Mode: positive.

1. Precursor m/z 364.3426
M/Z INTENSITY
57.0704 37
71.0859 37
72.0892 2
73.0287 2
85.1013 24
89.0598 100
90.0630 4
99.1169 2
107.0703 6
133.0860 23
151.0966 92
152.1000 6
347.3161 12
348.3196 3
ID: [M+NH4]+ of C20H42O4; probably 2-[2-(2-tetradecoxyethoxy)ethoxy]ethanol, CCCCCCCCCCCCCCOCCOCCOCCO or a near isomer. Class: Organooxygen compounds. RT 5.0 min.
Peaks: m/z 57.0704 C4H9+ | m/z 71.0859 C5H11+ | m/z 85.1013 C6H13+ | m/z 107.0703 C4H11O3+ | m/z 151.0966 C6H15O4+ | m/z 347.3161 C20H43O4+ (loss of NH3)
Structure candidates for C20H42O4 [M+NH4]+, most likely first: 2-[2-(2-tetradecoxyethoxy)ethoxy]ethanol, CCCCCCCCCCCCCCOCCOCCOCCO: 0.70 | other: 0.30

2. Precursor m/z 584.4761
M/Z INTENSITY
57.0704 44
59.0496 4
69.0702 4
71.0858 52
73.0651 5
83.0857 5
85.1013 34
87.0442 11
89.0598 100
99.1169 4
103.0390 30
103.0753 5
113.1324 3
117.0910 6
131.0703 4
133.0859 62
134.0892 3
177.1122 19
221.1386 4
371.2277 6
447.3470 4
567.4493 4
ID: [M+NH4]+ of C30H62O9; a weak lead is CCCCCCCCCCCCCCOCCOCCOCCOCCOCCOCCOCCOCCO or something close to it. Class: Organooxygen compounds. RT 4.8 min.
Peaks: m/z 57.0704 C4H9+ | m/z 69.0702 C5H9+ | m/z 71.0858 C5H11+ | m/z 73.0651 C4H9O+ | m/z 83.0857 C6H11+ | m/z 85.1013 C6H13+ | m/z 87.0442 C4H7O2+ | m/z 89.0598 C4H9O2+ | m/z 99.1169 C7H15+ | m/z 103.0390 C4H7O3+ | m/z 103.0753 C5H11O2+ | m/z 117.0910 C6H13O2+ | m/z 131.0703 C6H11O3+ | m/z 133.0859 C6H13O3+ | m/z 177.1122 C8H17O4+ | m/z 371.2277 C16H35O9+
Structure candidates for C30H62O9 [M+NH4]+, most likely first: CCCCCCCCCCCCCCOCCOCCOCCOCCOCCOCCOCCOCCO: 0.51 | other: 0.49

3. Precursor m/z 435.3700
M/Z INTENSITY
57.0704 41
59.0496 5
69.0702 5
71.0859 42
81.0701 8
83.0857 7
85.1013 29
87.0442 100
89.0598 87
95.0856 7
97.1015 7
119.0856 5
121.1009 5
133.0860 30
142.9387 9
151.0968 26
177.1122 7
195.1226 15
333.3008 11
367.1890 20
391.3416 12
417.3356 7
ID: Best ion formula, uncertain: C24H51O6+. RT 5.1 min.
Peaks: m/z 57.0704 C4H9+ | m/z 59.0496 C3H7O+ | m/z 69.0702 C5H9+ | m/z 71.0859 C5H11+ | m/z 81.0701 C6H9+ | m/z 83.0857 C6H11+ | m/z 85.1013 C6H13+ | m/z 87.0442 C4H7O2+ | m/z 95.0856 C7H11+ | m/z 97.1015 C7H13+ | m/z 119.0856 C9H11+ | m/z 121.1009 C9H13+ | m/z 151.0968 C6H15O4+ | m/z 195.1226 C8H19O5+ | m/z 333.3008 C19H41O4+ (loss of C5H10O2) | m/z 391.3416 C22H47O5+ (loss of C2H4O)
Structure candidates for C24H50O6 [M+H]+, most likely first: CCCCCCCCCCCCCCOCCOCCOCCOCCOCCO: 0.43 | other: 0.57

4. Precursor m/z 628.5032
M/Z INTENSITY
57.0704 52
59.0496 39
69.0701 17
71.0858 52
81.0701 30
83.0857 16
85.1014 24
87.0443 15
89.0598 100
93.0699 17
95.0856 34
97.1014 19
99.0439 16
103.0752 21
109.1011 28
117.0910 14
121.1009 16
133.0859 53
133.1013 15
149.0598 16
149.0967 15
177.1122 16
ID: Ion C32H70NO10+, likely [M+NH4]+ of C32H66O10; structure open. This scan alone may not settle the call. RT 5.1 min.
Peaks: m/z 57.0704 C4H9+ | m/z 59.0496 C3H7O+ | m/z 69.0701 C5H9+ | m/z 71.0858 C5H11+ | m/z 81.0701 C6H9+ | m/z 83.0857 C6H11+ | m/z 85.1014 C6H13+ | m/z 87.0443 C4H7O2+ | m/z 89.0598 C4H9O2+ | m/z 93.0699 C7H9+ | m/z 95.0856 C7H11+ | m/z 97.1014 C7H13+ | m/z 99.0439 C5H7O2+ | m/z 103.0752 C5H11O2+ | m/z 109.1011 C8H13+ | m/z 117.0910 C6H13O2+ | m/z 121.1009 C9H13+ | m/z 133.0859 C6H13O3+ | m/z 133.1013 C10H13+ | m/z 149.0598 C9H9O2+ | m/z 149.0967 C10H13O+ | m/z 177.1122 C8H17O4+
Structure candidates for C32H66O10 [M+NH4]+, most likely first: CCCCCCCCCCCCCCOCCOCCOCCOCCOCCOCCOCCOCCOCCO: 0.16 | CCCCCCCCCCCCOCC(C)OCC(C)OCCOCCOCCOCCOCCOCCOCCO: 0.10 | other: 0.74

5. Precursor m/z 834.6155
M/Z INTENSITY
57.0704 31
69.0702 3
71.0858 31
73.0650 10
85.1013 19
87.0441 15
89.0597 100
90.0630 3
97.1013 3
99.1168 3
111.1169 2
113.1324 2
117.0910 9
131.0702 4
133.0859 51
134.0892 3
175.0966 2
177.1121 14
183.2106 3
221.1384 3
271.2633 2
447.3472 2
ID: Ion C41H88NO15+, likely [M+NH4]+ of C41H84O15; structure open. Class: Organooxygen compounds. RT 4.7 min.
Peaks: m/z 57.0704 C4H9+ | m/z 71.0858 C5H11+ | m/z 73.0650 C4H9O+ | m/z 85.1013 C6H13+ | m/z 87.0441 C4H7O2+ | m/z 89.0597 C4H9O2+ | m/z 117.0910 C6H13O2+ | m/z 133.0859 C6H13O3+ | m/z 177.1121 C8H17O4+
Structure candidates for C41H84O15 [M+NH4]+, most likely first: CCCCCCCCCCCCCOCCOCCOCCOCCOCCOCCOCCOCCOCCOCCOCCOCCOCCOCCO: 0.28 | CC(C)CCCCCCCCCCOCCOCCOCCOCCOCCOCCOCCOCCOCCOCCOCCOCCOCCOCCO: 0.06 | other: 0.66

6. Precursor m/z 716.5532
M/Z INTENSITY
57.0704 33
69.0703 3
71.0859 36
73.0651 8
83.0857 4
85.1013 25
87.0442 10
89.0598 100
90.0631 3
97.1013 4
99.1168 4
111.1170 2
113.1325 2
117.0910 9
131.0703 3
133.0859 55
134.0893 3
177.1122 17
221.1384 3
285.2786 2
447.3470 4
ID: [M+NH4]+ of C36H74O12; a weak lead is CCCCCCCCCCCCCCOCCOCCOCCOCCOCCOCCOCCOCCOCCOCCOCCO or something close to it. Class: Organooxygen compounds. RT 4.9 min.
Peaks: m/z 57.0704 C4H9+ | m/z 71.0859 C5H11+ | m/z 73.0651 C4H9O+ | m/z 85.1013 C6H13+ | m/z 87.0442 C4H7O2+ | m/z 89.0598 C4H9O2+ | m/z 117.0910 C6H13O2+ | m/z 133.0859 C6H13O3+ | m/z 177.1122 C8H17O4+
Structure candidates for C36H74O12 [M+NH4]+, most likely first: CCCCCCCCCCCCCCOCCOCCOCCOCCOCCOCCOCCOCCOCCOCCOCCO: 0.56 | other: 0.44

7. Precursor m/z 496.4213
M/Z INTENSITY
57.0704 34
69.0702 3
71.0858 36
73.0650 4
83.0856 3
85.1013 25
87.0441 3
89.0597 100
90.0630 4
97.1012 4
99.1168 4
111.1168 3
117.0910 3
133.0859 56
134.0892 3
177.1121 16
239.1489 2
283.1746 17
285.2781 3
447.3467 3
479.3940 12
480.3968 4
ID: [M+NH4]+ of C26H54O7; a weak lead is 3,6,9,12,15,18-Hexaoxadotriacontan-1-ol, CCCCCCCCCCCCCCOCCOCCOCCOCCOCCOCCO or something close to it. RT 5.0 min.
Peaks: m/z 57.0704 C4H9+ | m/z 71.0858 C5H11+ | m/z 73.0650 C4H9O+ | m/z 85.1013 C6H13+ | m/z 99.1168 C7H15+ | m/z 283.1746 C12H27O7+ | m/z 479.3940 C26H55O7+ (loss of NH3)
Structure candidates for C26H54O7 [M+NH4]+, most likely first: 3,6,9,12,15,18-Hexaoxadotriacontan-1-ol, CCCCCCCCCCCCCCOCCOCCOCCOCCOCCOCCO: 0.58 | other: 0.42

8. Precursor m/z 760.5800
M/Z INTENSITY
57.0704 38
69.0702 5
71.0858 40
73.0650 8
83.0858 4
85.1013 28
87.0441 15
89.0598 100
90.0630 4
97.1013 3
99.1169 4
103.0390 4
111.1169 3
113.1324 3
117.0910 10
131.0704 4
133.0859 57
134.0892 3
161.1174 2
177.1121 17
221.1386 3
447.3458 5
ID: [M+NH4]+ of C38H78O13; a weak lead is CCCCCCCCCCCCCCOCCOCCOCCOCCOCCOCCOCCOCCOCCOCCOCCOCCO or something close to it. Class: Organooxygen compounds. RT 4.8 min.
Peaks: m/z 57.0704 C4H9+ | m/z 69.0702 C5H9+ | m/z 71.0858 C5H11+ | m/z 73.0650 C4H9O+ | m/z 85.1013 C6H13+ | m/z 87.0441 C4H7O2+ | m/z 89.0598 C4H9O2+ | m/z 103.0390 C4H7O3+ | m/z 117.0910 C6H13O2+ | m/z 133.0859 C6H13O3+ | m/z 177.1121 C8H17O4+
Structure candidates for C38H78O13 [M+NH4]+, most likely first: CCCCCCCCCCCCCCOCCOCCOCCOCCOCCOCCOCCOCCOCCOCCOCCOCCO: 0.53 | other: 0.47

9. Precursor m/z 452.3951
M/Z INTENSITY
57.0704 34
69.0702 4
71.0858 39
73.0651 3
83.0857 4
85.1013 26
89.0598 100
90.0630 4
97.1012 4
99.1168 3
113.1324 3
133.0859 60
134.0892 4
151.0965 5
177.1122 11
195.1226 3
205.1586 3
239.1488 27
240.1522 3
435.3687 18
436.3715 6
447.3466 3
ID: [M+NH4]+ of C24H50O6; a weak lead is CCCCCCCCCCCCCCOCCOCCOCCOCCOCCO or something close to it. RT 5.0 min.
Peaks: m/z 57.0704 C4H9+ | m/z 71.0858 C5H11+ | m/z 85.1013 C6H13+ | m/z 151.0965 C6H15O4+ | m/z 239.1488 C10H23O6+ | m/z 435.3687 C24H51O6+ (loss of NH3)
Structure candidates for C24H50O6 [M+NH4]+, most likely first: CCCCCCCCCCCCCCOCCOCCOCCOCCOCCO: 0.55 | other: 0.45

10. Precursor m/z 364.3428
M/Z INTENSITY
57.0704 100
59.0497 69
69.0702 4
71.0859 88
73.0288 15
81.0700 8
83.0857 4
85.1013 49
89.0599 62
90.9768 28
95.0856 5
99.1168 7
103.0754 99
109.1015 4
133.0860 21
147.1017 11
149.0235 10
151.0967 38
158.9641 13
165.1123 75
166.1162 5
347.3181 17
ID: [M+NH4]+ of C20H42O4; a weak lead is 1-[2-[2-(2-methoxyethoxy)ethoxy]ethoxy]tridecane, CCCCCCCCCCCCCOCCOCCOCCOC or something close to it. Class: Organooxygen compounds. RT 5.2 min.
Peaks: m/z 57.0704 C4H9+ | m/z 59.0497 C3H7O+ | m/z 69.0702 C5H9+ | m/z 71.0859 C5H11+ | m/z 73.0288 C3H5O2+ | m/z 81.0700 C6H9+ | m/z 83.0857 C6H11+ | m/z 85.1013 C6H13+ | m/z 95.0856 C7H11+ | m/z 99.1168 C7H15+ | m/z 103.0754 C5H11O2+ | m/z 109.1015 C8H13+ | m/z 147.1017 C7H15O3+ | m/z 151.0967 C6H15O4+ | m/z 165.1123 C7H17O4+ (loss of C13H29N) | m/z 347.3181 C20H43O4+ (loss of NH3)
Structure candidates for C20H42O4 [M+NH4]+, most likely first: 1-[2-[2-(2-methoxyethoxy)ethoxy]ethoxy]tridecane, CCCCCCCCCCCCCOCCOCCOCCOC: 0.61 | 2-[2-(2-tetradecoxyethoxy)ethoxy]ethanol, CCCCCCCCCCCCCCOCCOCCOCCO: 0.05 | other: 0.34

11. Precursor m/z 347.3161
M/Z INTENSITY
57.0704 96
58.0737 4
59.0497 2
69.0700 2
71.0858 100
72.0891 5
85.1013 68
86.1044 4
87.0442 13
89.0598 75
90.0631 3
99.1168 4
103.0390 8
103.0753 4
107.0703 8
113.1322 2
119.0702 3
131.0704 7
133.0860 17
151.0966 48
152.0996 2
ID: [M+H]+ of C20H42O4; a weak lead is 2-[2-(2-tetradecoxyethoxy)ethoxy]ethanol, CCCCCCCCCCCCCCOCCOCCOCCO or something close to it. Class: Organooxygen compounds. RT 4.8 min.
Peaks: m/z 57.0704 C4H9+ | m/z 71.0858 C5H11+ | m/z 85.1013 C6H13+ | m/z 87.0442 C4H7O2+ | m/z 103.0390 C4H7O3+ | m/z 103.0753 C5H11O2+ | m/z 107.0703 C4H11O3+ | m/z 131.0704 C6H11O3+ | m/z 151.0966 C6H15O4+ (loss of C14H28)
Structure candidates for C20H42O4 [M+H]+, most likely first: 2-[2-(2-tetradecoxyethoxy)ethoxy]ethanol, CCCCCCCCCCCCCCOCCOCCOCCO: 0.70 | other: 0.30

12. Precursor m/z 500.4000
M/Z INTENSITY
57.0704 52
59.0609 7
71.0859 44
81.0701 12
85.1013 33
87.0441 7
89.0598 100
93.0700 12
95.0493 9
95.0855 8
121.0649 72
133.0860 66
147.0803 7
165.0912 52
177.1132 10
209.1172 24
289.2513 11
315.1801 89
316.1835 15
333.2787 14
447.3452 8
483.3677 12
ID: Low-mass fragments fit 95.0855 C7H11+, 93.0700 C7H9+, 89.0598 C4H9O2+, 87.0441 C4H7O2+, 85.1013 C6H13+, 81.0701 C6H9+, 71.0859 C5H11+, 59.0609 C2H7N2+, 57.0704 C4H9+. Commonly read as 89.0598 (polyethylene glycol unit), though other structures fit. No confident formula. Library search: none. RT 5.0 min.

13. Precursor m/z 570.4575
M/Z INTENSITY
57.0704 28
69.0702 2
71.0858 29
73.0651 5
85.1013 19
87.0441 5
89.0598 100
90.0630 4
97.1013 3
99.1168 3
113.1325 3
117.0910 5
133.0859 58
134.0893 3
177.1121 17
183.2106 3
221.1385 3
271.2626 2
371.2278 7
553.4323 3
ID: [M+NH4]+ of C29H60O9; a weak lead is CCCCCCCCCCCCCOCCOCCOCCOCCOCCOCCOCCOCCO or something close to it. Class: Organooxygen compounds. RT 4.8 min.
Peaks: m/z 57.0704 C4H9+ | m/z 71.0858 C5H11+ | m/z 73.0651 C4H9O+ | m/z 85.1013 C6H13+ | m/z 87.0441 C4H7O2+ | m/z 89.0598 C4H9O2+ | m/z 117.0910 C6H13O2+ | m/z 133.0859 C6H13O3+ | m/z 177.1121 C8H17O4+ | m/z 371.2278 C16H35O9+ (loss of C13H29N)
Structure candidates for C29H60O9 [M+NH4]+, most likely first: CCCCCCCCCCCCCOCCOCCOCCOCCOCCOCCOCCOCCO: 0.41 | CC(C)CCCCCCCCCCOCCOCCOCCOCCOCCOCCOCCOCCO: 0.10 | other: 0.49

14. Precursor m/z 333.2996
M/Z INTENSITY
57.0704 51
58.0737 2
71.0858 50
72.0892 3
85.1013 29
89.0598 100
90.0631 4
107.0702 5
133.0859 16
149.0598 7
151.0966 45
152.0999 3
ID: [M+H]+ of C19H40O4; a weak lead is 2-[2-(2-tridecoxyethoxy)ethoxy]ethanol, CCCCCCCCCCCCCOCCOCCOCCO or something close to it. Class: Organooxygen compounds. RT 4.8 min.
Peaks: m/z 57.0704 C4H9+ | m/z 71.0858 C5H11+ | m/z 85.1013 C6H13+ | m/z 107.0702 C4H11O3+ | m/z 151.0966 C6H15O4+ (loss of C13H26)
Structure candidates for C19H40O4 [M+H]+, most likely first: 2-[2-(2-tridecoxyethoxy)ethoxy]ethanol, CCCCCCCCCCCCCOCCOCCOCCO: 0.65 | 2-[2-[2-(11-methyldodecoxy)ethoxy]ethoxy]ethanol, CC(C)CCCCCCCCCCOCCOCCOCCO: 0.04 | other: 0.31

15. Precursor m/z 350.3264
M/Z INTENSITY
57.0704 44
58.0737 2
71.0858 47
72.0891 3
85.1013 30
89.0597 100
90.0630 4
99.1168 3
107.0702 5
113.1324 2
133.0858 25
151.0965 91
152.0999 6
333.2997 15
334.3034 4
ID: [M+NH4]+ of C19H40O4; a weak lead is 2-[2-(2-tridecoxyethoxy)ethoxy]ethanol, CCCCCCCCCCCCCOCCOCCOCCO or something close to it. Class: Organooxygen compounds. RT 4.8 min.
Peaks: m/z 57.0704 C4H9+ | m/z 71.0858 C5H11+ | m/z 85.1013 C6H13+ | m/z 107.0702 C4H11O3+ | m/z 151.0965 C6H15O4+ (loss of C13H29N) | m/z 333.2997 C19H41O4+ (loss of NH3)
Structure candidates for C19H40O4 [M+NH4]+, most likely first: 2-[2-(2-tridecoxyethoxy)ethoxy]ethanol, CCCCCCCCCCCCCOCCOCCOCCO: 0.59 | 2-[2-[2-(11-methyldodecoxy)ethoxy]ethoxy]ethanol, CC(C)CCCCCCCCCCOCCOCCOCCO: 0.07 | other: 0.34

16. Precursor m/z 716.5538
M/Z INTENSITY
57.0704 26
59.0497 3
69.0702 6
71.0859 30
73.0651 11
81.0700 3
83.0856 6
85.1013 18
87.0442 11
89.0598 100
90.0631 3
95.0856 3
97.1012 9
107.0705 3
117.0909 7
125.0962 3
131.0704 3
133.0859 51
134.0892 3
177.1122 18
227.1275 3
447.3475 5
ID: [M+NH4]+ of C36H74O12; a weak lead is CCCCCCCCCCCCCCOCCOCCOCCOCCOCCOCCOCCOCCOCCOCCOCCO or something close to it. Class: Organooxygen compounds. RT 5.0 min.
Peaks: m/z 57.0704 C4H9+ | m/z 69.0702 C5H9+ | m/z 71.0859 C5H11+ | m/z 73.0651 C4H9O+ | m/z 83.0856 C6H11+ | m/z 85.1013 C6H13+ | m/z 87.0442 C4H7O2+ | m/z 89.0598 C4H9O2+ | m/z 97.1012 C7H13+ | m/z 117.0909 C6H13O2+ | m/z 133.0859 C6H13O3+ | m/z 177.1122 C8H17O4+
Structure candidates for C36H74O12 [M+NH4]+, most likely first: CCCCCCCCCCCCCCOCCOCCOCCOCCOCCOCCOCCOCCOCCOCCOCCO: 0.56 | other: 0.44

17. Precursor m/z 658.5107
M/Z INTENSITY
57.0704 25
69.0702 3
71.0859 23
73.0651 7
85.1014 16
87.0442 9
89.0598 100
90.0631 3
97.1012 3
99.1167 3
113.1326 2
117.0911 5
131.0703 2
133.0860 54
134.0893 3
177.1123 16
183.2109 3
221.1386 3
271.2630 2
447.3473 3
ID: [M+NH4]+ of C33H68O11; a weak lead is C13-Alcohol-10-ethoxylate, CCCCCCCCCCCCCOCCOCCOCCOCCOCCOCCOCCOCCOCCOCCO or something close to it. Class: Organooxygen compounds. RT 4.8 min.
Peaks: m/z 57.0704 C4H9+ | m/z 71.0859 C5H11+ | m/z 73.0651 C4H9O+ | m/z 85.1014 C6H13+ | m/z 87.0442 C4H7O2+ | m/z 89.0598 C4H9O2+ | m/z 117.0911 C6H13O2+ | m/z 133.0860 C6H13O3+ | m/z 177.1123 C8H17O4+
Structure candidates for C33H68O11 [M+NH4]+, most likely first: C13-Alcohol-10-ethoxylate, CCCCCCCCCCCCCOCCOCCOCCOCCOCCOCCOCCOCCOCCOCCO: 0.38 | CC(C)CCCCCCCCCCOCCOCCOCCOCCOCCOCCOCCOCCOCCOCCO: 0.04 | other: 0.58

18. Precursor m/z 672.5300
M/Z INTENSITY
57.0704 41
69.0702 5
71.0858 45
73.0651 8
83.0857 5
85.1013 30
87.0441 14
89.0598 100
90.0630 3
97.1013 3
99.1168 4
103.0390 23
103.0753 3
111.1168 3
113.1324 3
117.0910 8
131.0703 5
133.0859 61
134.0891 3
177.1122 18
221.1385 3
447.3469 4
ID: [M+NH4]+ of C34H70O11; a weak lead is CCCCCCCCCCCCCCOCCOCCOCCOCCOCCOCCOCCOCCOCCOCCO or something close to it. Class: Organooxygen compounds. RT 4.7 min.
Peaks: m/z 57.0704 C4H9+ | m/z 69.0702 C5H9+ | m/z 71.0858 C5H11+ | m/z 73.0651 C4H9O+ | m/z 83.0857 C6H11+ | m/z 85.1013 C6H13+ | m/z 87.0441 C4H7O2+ | m/z 89.0598 C4H9O2+ | m/z 99.1168 C7H15+ | m/z 103.0390 C4H7O3+ | m/z 117.0910 C6H13O2+ | m/z 131.0703 C6H11O3+ | m/z 133.0859 C6H13O3+ | m/z 177.1122 C8H17O4+
Structure candidates for C34H70O11 [M+NH4]+, most likely first: CCCCCCCCCCCCCCOCCOCCOCCOCCOCCOCCOCCOCCOCCOCCO: 0.58 | other: 0.42

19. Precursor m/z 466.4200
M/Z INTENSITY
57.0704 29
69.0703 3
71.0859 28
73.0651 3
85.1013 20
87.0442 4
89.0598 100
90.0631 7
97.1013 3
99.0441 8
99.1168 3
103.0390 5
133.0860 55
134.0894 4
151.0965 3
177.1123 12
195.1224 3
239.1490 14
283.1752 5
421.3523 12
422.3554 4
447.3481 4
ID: Low-mass fragments fit 89.0598 C4H9O2+, 85.1013 C6H13+, 71.0859 C5H11+, 57.0704 C4H9+. Commonly read as 89.0598 (polyethylene glycol unit), though other structures fit. No confident formula. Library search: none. RT 4.8 min.

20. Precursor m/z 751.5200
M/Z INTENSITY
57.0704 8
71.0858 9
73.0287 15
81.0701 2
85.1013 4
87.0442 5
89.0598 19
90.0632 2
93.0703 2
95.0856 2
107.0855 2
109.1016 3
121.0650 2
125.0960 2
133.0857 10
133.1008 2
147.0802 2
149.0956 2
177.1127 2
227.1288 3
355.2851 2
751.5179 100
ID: Best ion formula, uncertain: C37H76NaO13+. Another ion of the same compound would help confirm this. RT 4.7 min.
Peaks: m/z 57.0704 C4H9+ | m/z 71.0858 C5H11+ | m/z 73.0287 C3H5O2+ | m/z 81.0701 C6H9+ | m/z 85.1013 C6H13+ | m/z 87.0442 C4H7O2+ | m/z 89.0598 C4H9O2+ | m/z 93.0703 C7H9+ | m/z 95.0856 C7H11+ | m/z 107.0855 C8H11+ | m/z 109.1016 C8H13+ | m/z 121.0650 C8H9O+ | m/z 125.0960 C8H13O+ | m/z 133.0857 C6H13O3+ | m/z 133.1008 C10H13+ | m/z 147.0802 C10H11O+ | m/z 149.0956 C10H13O+ | m/z 177.1127 C8H17O4+ | m/z 227.1288 C12H19O4+ | m/z 355.2851 C21H39O4+ | m/z 751.5179 C37H76NaO13+ precursor

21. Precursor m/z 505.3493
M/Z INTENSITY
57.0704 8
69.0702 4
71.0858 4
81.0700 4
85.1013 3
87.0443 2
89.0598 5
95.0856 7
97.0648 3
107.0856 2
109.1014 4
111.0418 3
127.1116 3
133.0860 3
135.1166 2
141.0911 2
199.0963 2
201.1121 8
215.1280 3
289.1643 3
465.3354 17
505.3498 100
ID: Best ion formula, uncertain: C30H49O6+. This scan alone may not settle the call. RT 5.0 min.
Peaks: m/z 57.0704 C4H9+ | m/z 69.0702 C5H9+ | m/z 71.0858 C5H11+ | m/z 81.0700 C6H9+ | m/z 85.1013 C6H13+ | m/z 87.0443 C4H7O2+ | m/z 95.0856 C7H11+ | m/z 97.0648 C6H9O+ | m/z 107.0856 C8H11+ | m/z 109.1014 C8H13+ | m/z 127.1116 C8H15O+ | m/z 135.1166 C10H15+ | m/z 141.0911 C8H13O2+ | m/z 199.0963 C10H15O4+ | m/z 201.1121 C10H17O4+ | m/z 215.1280 C11H19O4+ | m/z 289.1643 C14H25O6+ | m/z 505.3498 C30H49O6+ precursor

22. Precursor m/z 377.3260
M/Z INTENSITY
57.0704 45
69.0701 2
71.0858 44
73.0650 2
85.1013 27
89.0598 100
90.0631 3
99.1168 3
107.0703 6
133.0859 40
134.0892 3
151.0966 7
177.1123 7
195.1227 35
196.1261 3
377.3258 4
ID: [M+H]+ of C21H44O5; a weak lead is 2-[2-[2-(2-tridecoxyethoxy)ethoxy]ethoxy]ethanol, CCCCCCCCCCCCCOCCOCCOCCOCCO or something close to it. Class: Organooxygen compounds. RT 4.8 min.
Peaks: m/z 57.0704 C4H9+ | m/z 71.0858 C5H11+ | m/z 85.1013 C6H13+ | m/z 107.0703 C4H11O3+ | m/z 151.0966 C6H15O4+ | m/z 195.1227 C8H19O5+ (loss of C13H26) | m/z 377.3258 C21H45O5+ precursor
Structure candidates for C21H44O5 [M+H]+, most likely first: 2-[2-[2-(2-tridecoxyethoxy)ethoxy]ethoxy]ethanol, CCCCCCCCCCCCCOCCOCCOCCOCCO: 0.58 | other: 0.42

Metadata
Organism: Homo sapiens
Instrument: Q Exactive
Sample: time: day 4; method: C18 reverse phase, positive ESI, Q Exactive; material: arm skin swab; extract: ethanol-water (9:1)
